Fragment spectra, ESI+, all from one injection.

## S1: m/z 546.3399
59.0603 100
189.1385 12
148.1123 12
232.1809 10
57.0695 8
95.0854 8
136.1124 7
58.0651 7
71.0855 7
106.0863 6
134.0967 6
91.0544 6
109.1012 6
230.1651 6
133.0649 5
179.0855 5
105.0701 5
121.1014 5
Low-mass fragments fit 148.1123 C10H14N+, 136.1124 C9H14N+, 134.0967 C9H12N+, 109.1012 C8H13+, 106.0863 C4H12NO2+, 105.0701 C8H9+, 95.0854 C7H11+, 91.0544 C7H7+, 71.0855 C5H11+, 59.0603 C2H7N2+, 58.0651 C3H8N+, 57.0695 C4H9+. It comes off at 12.8 min.

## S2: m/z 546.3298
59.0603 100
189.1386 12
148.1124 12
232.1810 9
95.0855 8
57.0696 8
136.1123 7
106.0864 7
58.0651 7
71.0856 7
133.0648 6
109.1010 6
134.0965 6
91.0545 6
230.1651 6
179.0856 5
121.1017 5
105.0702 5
Low-mass fragments fit 148.1124 C10H14N+, 136.1123 C9H14N+, 134.0965 C9H12N+, 109.1010 C8H13+, 106.0864 C4H12NO2+, 95.0855 C7H11+, 91.0545 C7H7+, 71.0856 C5H11+, 59.0603 C2H7N2+, 58.0651 C3H8N+, 57.0696 C4H9+. It comes off at 12.8 min.

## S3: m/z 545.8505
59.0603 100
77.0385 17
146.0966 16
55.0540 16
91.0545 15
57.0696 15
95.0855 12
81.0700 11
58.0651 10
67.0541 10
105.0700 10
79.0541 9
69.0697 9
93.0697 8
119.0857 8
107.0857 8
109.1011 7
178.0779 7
Low-mass fragments fit 119.0857 C9H11+, 109.1011 C8H13+, 107.0857 C8H11+, 105.0700 C8H9+, 95.0855 C7H11+, 93.0697 C7H9+, 91.0545 C7H7+, 81.0700 C6H9+, 79.0541 C6H7+, 77.0385 C6H5+, 69.0697 C5H9+, 67.0541 C5H7+, 59.0603 C2H7N2+, 58.0651 C3H8N+, 57.0696 C4H9+, 55.0540 C4H7+. Often a marker: 91.0545 (benzyl or tropylium); isomers are possible. It comes off at 12.8 min.

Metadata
Source given for the study: Water
Material: drinking water passive sampler extract
Method: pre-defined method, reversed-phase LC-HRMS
